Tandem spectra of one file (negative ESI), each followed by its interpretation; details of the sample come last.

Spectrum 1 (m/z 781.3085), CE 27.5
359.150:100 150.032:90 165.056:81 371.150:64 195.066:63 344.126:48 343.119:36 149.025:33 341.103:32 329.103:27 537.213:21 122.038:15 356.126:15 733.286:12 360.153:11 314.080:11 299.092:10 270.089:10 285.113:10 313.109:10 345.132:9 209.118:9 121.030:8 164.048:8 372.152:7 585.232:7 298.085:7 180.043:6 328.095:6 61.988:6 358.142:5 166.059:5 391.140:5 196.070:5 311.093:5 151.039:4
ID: Ion C41H49O15-, likely [M-H]- of C41H50O15; structure open.
Possible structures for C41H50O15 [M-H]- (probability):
  COc1cc(C(O)C(CO)Oc2ccc(C(O)C(CO)Oc3c(OC)cc(C4Oc5c(OC)cc(CCCO)cc5C4CO)cc3OC)cc2OC)ccc1O (in silico): 0.13
  none of these: 0.87
Fragment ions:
  733.286: C40H45O13- (loss of CH4O2)
  537.213: C30H33O9-
  391.140: C20H23O8-
  371.150: C21H23O6-
  359.150: C20H23O6-
  356.126: C20H20O6-•
  344.126: C19H20O6-•
  343.119: C19H19O6-
  341.103: C19H17O6-
  329.103: C18H17O6-
  314.080: C17H14O6-•
  313.109: C18H17O5-
  311.093: C18H15O5-
  299.092: C17H15O5-
  285.113: C17H17O4-
  270.089: C16H14O4-•
  209.118: C12H17O3-
  195.066: C10H11O4-
  165.056: C9H9O3-
  150.032: C8H6O3-•
  149.025: C8H5O3-
  122.038: C7H6O2-•
  121.030: C7H5O2-

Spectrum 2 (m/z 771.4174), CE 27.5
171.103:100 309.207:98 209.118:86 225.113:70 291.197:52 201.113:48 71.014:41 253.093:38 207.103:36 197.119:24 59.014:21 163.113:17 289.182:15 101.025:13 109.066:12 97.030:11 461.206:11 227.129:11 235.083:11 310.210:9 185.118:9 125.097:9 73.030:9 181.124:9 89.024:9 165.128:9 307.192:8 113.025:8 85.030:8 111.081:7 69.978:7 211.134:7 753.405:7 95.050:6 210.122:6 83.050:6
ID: Ion formula probably C39H63O15-.
Fragment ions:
  309.207: C18H29O4-
  307.192: C18H27O4-
  291.197: C18H27O3-
  289.182: C18H25O3-
  253.093: C9H17O8-
  235.083: C9H15O7-
  227.129: C12H19O4-
  225.113: C12H17O4-
  211.134: C12H19O3-
  209.118: C12H17O3-
  207.103: C12H15O3-
  201.113: C10H17O4-
  197.119: C11H17O3-
  185.118: C10H17O3-
  181.124: C11H17O2-
  171.103: C9H15O3-
  165.128: C11H17O-
  163.113: C11H15O-
  125.097: C8H13O-
  113.025: C5H5O3-
  111.081: C7H11O-
  109.066: C7H9O-
  101.025: C4H5O3-
  97.030: C5H5O2-
  95.050: C6H7O-
  89.024: C3H5O3-
  85.030: C4H5O2-
  83.050: C5H7O-
  73.030: C3H5O2-
  71.014: C3H3O2-
  59.014: C2H3O2-

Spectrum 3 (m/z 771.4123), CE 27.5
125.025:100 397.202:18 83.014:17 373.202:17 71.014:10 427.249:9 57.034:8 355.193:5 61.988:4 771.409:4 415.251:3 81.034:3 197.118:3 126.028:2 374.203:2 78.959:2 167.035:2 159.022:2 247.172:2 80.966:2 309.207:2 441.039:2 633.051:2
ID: Low-mass fragments fit 125.025 C6H5O3-, 83.014 C4H3O2-, 71.014 C3H3O2-, 57.034 C3H5O-. No confident formula. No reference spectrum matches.

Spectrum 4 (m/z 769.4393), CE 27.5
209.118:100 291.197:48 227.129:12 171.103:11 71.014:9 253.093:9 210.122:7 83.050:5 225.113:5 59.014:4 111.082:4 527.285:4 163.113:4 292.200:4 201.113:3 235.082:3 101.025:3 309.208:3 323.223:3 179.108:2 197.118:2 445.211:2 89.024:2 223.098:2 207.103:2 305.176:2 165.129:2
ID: Tentatively the lipid MGDG 31:5;O4 (C40H66O14, [M-H]-).
Fragment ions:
  291.197: C18H27O3-
  253.093: C9H17O8-
  227.129: C12H19O4-
  225.113: C12H17O4-
  209.118: C12H17O3-
  171.103: C9H15O3-
  163.113: C11H15O-
  111.082: C7H11O-
  83.050: C5H7O-
  71.014: C3H3O2-
  59.014: C2H3O2-

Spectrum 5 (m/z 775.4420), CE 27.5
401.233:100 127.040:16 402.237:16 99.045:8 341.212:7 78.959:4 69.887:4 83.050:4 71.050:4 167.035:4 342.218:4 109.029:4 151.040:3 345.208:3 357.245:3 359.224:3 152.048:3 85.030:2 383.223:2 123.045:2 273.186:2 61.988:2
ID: Low-mass fragments fit 127.040 C6H7O3-, 99.045 C5H7O2-. No confident formula. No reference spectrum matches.

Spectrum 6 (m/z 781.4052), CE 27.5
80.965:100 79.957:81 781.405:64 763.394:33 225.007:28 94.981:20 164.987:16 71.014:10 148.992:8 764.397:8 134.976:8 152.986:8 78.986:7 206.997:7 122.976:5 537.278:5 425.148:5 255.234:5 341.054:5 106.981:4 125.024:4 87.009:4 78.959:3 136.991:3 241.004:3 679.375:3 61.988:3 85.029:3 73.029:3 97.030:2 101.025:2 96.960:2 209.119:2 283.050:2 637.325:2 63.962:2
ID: Ion C37H65O15S-, likely [M-H]- of C37H66O15S; structure open.
Fragment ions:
  781.405: C37H65O15S- precursor
  763.394: C37H63O14S- (loss of H2O)
  537.278: C21H45O15-
  225.007: C6H9O7S-
  206.997: C6H7O6S-
  164.987: C4H5O5S-
  152.986: C3H5O5S-
  148.992: C4H5O4S-
  134.976: C3H3O4S-
  125.024: C6H5O3-
  122.976: C2H3O4S-
  106.981: C2H3O3S-
  94.981: CH3O3S-
  80.965: HO3S-
  78.986: CH3O2S-
  71.014: C3H3O2-

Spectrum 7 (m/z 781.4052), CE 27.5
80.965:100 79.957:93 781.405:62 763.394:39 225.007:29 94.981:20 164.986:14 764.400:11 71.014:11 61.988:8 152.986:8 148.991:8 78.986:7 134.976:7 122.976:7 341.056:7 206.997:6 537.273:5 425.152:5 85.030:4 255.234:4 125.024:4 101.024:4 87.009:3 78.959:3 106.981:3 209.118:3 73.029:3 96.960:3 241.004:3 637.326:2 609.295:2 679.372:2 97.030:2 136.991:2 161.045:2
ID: Ion C37H65O15S-, likely [M-H]- of C37H66O15S; structure open.
Fragment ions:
  781.405: C37H65O15S- precursor
  763.394: C37H63O14S- (loss of H2O)
  425.152: C13H29O15-
  341.056: C11H17O10S-
  255.234: C16H31O2-
  225.007: C6H9O7S-
  206.997: C6H7O6S-
  164.986: C4H5O5S-
  152.986: C3H5O5S-
  148.991: C4H5O4S-
  134.976: C3H3O4S-
  122.976: C2H3O4S-
  94.981: CH3O3S-
  85.030: C4H5O2-
  80.965: HO3S-
  78.986: CH3O2S-
  71.014: C3H3O2-

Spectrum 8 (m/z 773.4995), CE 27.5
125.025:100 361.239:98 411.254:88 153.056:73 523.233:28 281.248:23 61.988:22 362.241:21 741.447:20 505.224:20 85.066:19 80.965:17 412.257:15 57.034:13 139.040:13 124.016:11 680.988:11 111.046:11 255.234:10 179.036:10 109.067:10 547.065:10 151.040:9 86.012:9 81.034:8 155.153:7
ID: Low-mass fragments fit 153.056 C8H9O3-, 139.040 C7H7O3-, 125.025 C6H5O3-, 111.046 C6H7O2-, 85.066 C5H9O-, 81.034 C5H5O-, 57.034 C3H5O-. No confident formula. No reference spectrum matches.

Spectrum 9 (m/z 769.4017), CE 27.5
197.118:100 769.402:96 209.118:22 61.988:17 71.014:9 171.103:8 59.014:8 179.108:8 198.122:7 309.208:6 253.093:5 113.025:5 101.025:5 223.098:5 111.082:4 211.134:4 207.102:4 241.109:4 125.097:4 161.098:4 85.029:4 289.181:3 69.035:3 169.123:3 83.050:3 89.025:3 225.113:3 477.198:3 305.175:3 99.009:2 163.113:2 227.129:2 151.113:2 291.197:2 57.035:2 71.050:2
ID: Low-mass fragments fit 171.103 C9H15O3-, 113.025 C5H5O3-, 71.014 C3H3O2-, 59.014 C2H3O2-. No confident formula. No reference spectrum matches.

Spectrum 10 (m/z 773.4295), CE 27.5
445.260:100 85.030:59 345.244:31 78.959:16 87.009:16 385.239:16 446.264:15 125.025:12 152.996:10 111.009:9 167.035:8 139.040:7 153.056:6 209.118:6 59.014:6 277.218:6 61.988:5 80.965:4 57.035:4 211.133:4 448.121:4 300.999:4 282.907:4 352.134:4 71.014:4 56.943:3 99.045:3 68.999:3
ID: Low-mass fragments fit 153.056 C8H9O3-, 139.040 C7H7O3-, 125.025 C6H5O3-, 111.009 C5H3O3-, 87.009 C3H3O3-, 85.030 C4H5O2-, 59.014 C2H3O2-. No confident formula. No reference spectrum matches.

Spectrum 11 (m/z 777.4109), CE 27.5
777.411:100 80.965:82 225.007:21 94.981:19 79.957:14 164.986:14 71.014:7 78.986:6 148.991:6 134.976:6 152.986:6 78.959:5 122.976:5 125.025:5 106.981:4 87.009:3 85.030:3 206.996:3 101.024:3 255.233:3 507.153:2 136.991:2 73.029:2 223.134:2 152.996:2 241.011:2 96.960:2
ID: Low-mass fragments fit 125.025 C6H5O3-, 71.014 C3H3O2-. No confident formula. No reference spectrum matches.

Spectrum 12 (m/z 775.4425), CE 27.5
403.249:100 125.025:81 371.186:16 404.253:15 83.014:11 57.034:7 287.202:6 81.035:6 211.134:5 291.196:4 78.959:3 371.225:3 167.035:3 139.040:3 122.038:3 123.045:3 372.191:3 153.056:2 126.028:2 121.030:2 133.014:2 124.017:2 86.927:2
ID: Low-mass fragments fit 125.025 C6H5O3-, 83.014 C4H3O2-, 81.035 C5H5O-, 57.034 C3H5O-. No confident formula. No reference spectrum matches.

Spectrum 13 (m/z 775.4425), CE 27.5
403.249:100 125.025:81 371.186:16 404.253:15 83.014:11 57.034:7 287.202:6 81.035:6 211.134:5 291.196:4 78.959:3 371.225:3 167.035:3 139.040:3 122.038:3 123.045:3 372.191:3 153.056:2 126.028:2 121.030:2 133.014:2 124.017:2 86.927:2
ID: Low-mass fragments fit 125.025 C6H5O3-, 83.014 C4H3O2-, 81.035 C5H5O-, 57.034 C3H5O-. No confident formula. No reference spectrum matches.

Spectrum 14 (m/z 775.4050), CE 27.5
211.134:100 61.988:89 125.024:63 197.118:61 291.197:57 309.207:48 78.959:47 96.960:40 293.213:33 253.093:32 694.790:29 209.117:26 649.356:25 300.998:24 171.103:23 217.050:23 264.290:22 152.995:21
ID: Low-mass fragments fit 171.103 C9H15O3-, 125.024 C6H5O3-. No confident formula. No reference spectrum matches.

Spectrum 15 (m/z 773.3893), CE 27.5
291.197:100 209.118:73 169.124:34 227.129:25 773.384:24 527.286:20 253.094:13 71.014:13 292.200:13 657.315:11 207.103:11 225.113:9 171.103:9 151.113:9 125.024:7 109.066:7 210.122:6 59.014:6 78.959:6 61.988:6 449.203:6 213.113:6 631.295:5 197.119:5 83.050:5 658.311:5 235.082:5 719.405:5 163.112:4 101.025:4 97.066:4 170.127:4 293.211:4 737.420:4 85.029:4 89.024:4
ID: Low-mass fragments fit 171.103 C9H15O3-, 169.124 C10H17O2-, 151.113 C10H15O-, 125.024 C6H5O3-, 109.066 C7H9O-, 83.050 C5H7O-, 71.014 C3H3O2-, 59.014 C2H3O2-. No confident formula. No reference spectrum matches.

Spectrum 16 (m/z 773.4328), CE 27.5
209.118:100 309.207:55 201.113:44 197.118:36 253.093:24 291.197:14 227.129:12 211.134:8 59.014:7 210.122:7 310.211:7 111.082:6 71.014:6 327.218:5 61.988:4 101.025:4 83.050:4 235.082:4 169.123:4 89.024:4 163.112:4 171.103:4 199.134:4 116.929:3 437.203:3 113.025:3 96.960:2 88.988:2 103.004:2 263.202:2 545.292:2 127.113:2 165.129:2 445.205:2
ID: Low-mass fragments fit 111.082 C7H11O-, 71.014 C3H3O2-, 59.014 C2H3O2-. No confident formula. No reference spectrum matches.

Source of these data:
Study organism: Syzygium hancei
Acquired on: Q Exactive
Data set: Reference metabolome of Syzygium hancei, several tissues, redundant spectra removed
